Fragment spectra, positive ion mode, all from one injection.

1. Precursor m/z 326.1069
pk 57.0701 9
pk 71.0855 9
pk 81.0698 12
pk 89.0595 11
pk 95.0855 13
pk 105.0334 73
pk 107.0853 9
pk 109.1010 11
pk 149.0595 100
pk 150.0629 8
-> Low-mass fragments fit 95.0855 C7H11+, 89.0595 C4H9O2+, 81.0698 C6H9+. Tentative formulas, best first: C11H20NO10+ 0.36; C17H22Cl2NO+ 0.20. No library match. tR 362 s.

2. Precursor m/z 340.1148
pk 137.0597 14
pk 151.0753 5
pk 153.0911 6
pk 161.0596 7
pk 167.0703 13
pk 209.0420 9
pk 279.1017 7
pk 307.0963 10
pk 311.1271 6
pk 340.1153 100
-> C17H19NNaO5+; most likely C17H19NO5 as [M+Na]+. No structure assigned. Another ion of the same compound would help confirm this. (p = 0.77). tR 267 s.

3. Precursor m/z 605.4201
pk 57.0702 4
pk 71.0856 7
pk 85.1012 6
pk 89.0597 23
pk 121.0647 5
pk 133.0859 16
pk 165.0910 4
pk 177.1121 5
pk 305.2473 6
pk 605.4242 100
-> Low-mass fragments fit 133.0859 C6H13O3+, 89.0597 C4H9O2+, 71.0856 C5H11+. Often a marker: 133.0859 (polyethylene glycol unit), 89.0597 (polyethylene glycol unit); isomers are possible. No confident formula. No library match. tR 440 s.

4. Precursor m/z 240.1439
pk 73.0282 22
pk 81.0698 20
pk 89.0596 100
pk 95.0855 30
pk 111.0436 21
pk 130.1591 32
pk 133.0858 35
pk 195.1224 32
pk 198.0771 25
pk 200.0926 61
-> Precursor loses CH3NO to 195.1224. Tentative composition C9H22NO6+. The call may need more than this one scan. (p = 0.75). tR 629 s.

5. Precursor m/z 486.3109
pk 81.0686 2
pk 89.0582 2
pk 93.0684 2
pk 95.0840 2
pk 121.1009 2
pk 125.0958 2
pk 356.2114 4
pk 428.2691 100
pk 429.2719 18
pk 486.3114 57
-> Tentative formulas, best first: C31H40N3O2+ 0.32. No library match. tR 338 s.

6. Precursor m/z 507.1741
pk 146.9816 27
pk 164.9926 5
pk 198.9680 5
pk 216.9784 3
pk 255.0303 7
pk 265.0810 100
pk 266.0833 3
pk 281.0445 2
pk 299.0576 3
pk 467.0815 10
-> Main product ions: 265.0810 C8H19NaO6P+, 164.9926 C2H7NaO5P+. Tentative composition C16H38NaO12P2+. (p = 0.65). tR 82 s.

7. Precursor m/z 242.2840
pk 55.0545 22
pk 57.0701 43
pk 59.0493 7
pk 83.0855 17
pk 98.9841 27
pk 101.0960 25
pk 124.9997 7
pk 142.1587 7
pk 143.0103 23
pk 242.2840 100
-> Assigned ions: 142.1587 C9H20N+, 83.0855 C6H11+, 57.0701 C4H9+, 55.0545 C4H7+. Ion formula C16H36N+; adduct and structure open. tR 295 s.

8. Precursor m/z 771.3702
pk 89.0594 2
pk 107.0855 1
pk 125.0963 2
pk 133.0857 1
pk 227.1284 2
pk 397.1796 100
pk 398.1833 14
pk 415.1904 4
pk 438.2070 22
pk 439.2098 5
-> Tentative composition C44H60NaO6S2+. Another ion of the same compound would help confirm this. (p = 0.73). tR 351 s.

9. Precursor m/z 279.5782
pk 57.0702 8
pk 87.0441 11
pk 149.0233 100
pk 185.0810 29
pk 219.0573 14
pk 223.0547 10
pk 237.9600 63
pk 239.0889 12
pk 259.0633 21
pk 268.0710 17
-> Low-mass fragments fit 57.0702 C4H9+. No confident formula. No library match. tR 114 s.

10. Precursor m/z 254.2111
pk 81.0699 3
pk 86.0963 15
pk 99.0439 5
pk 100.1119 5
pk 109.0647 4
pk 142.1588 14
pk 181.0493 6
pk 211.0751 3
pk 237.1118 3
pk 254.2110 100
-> Main product ions: 142.1588 C9H20N+, 100.1119 C6H14N+, 99.0439 C5H7O2+, 86.0963 C5H12N+. Tentative composition C15H28NO2+. (p = 0.83). tR 190 s.

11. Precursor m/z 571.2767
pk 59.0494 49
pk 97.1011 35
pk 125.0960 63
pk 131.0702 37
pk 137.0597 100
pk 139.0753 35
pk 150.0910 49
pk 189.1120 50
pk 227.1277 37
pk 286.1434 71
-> Possibly a dimer of the ion at 286.1434. Low-mass fragments fit 137.0597 C8H9O2+, 125.0960 C8H13O+, 59.0494 C3H7O+. No confident formula. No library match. tR 314 s.

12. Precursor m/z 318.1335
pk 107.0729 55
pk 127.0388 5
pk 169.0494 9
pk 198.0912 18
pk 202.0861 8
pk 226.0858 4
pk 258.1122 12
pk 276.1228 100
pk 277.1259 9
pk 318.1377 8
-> Precursor loses C2H2O to 276.1228, C2H4O2 to 258.1122. C17H20NO5+; most likely C17H19NO5 as [M+H]+. No structure assigned. (p = 0.83). tR 266 s.

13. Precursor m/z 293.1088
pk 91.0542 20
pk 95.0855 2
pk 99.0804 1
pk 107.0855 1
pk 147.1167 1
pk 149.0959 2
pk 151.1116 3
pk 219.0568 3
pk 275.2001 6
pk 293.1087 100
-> Tentative composition C19H18OP+. tR 303 s.

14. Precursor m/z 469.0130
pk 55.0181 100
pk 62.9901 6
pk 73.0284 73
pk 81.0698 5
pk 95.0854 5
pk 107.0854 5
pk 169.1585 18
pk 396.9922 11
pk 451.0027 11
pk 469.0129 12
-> Precursor loses H2O to 451.0027. Low-mass fragments fit 169.1585 C11H21O+, 73.0284 C3H5O2+, 55.0181 C3H3O+. No confident formula. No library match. tR 331 s.

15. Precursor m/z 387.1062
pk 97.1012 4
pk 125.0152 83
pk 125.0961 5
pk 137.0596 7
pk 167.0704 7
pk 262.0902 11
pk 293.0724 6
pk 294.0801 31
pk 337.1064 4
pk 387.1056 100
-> Tentative composition C25H21ClP+. tR 304 s.

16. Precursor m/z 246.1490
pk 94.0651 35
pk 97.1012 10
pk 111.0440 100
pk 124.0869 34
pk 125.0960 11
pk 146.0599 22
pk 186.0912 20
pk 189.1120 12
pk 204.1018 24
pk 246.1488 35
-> Precursor loses C3H6 to 204.1018. C15H20NO2+; most likely C15H19NO2 as [M+H]+. No structure assigned. (p = 0.78). tR 341 s.

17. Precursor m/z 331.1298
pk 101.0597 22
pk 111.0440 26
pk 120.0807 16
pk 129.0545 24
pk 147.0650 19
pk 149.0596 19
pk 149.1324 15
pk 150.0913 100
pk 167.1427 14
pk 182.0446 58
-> Low-mass fragments fit 150.0913 C9H12NO+, 129.0545 C6H9O3+, 111.0440 C6H7O2+. Tentative formulas, best first: C12H24N2NaO5S+ 0.09. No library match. tR 322 s.

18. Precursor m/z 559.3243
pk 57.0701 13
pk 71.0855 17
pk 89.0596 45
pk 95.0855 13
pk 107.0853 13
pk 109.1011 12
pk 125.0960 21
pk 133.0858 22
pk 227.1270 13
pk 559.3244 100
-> Tentative composition C30H48NaO8+. Another ion of the same compound would help confirm this. (p = 0.57). tR 358 s.

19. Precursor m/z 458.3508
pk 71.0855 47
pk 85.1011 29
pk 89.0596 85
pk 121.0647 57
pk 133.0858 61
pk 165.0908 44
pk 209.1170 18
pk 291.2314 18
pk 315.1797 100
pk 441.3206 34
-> Low-mass fragments fit 133.0858 C6H13O3+, 121.0647 C8H9O+, 89.0596 C4H9O2+. Often a marker: 133.0858 (polyethylene glycol unit), 89.0596 (polyethylene glycol unit); isomers are possible. No confident formula. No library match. tR 425 s.

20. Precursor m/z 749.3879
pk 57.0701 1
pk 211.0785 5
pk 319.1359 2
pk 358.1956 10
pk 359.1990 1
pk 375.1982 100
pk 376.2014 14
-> Tentative composition C44H61O6S2+. Another ion of the same compound would help confirm this. (p = 0.61). tR 350 s.

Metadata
Source given for the study: built environment
Instrument: Q Exactive
Study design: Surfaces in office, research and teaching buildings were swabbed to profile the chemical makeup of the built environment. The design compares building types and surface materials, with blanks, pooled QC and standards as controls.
Material: metal surface swab
Setting: teaching building
Extract: 50% ethanol
Surface location: floor_addIfOfficeOrLab
Method: C18 positive ESI Q Exactive Plus
Dataset: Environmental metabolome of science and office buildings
Tags: built environment
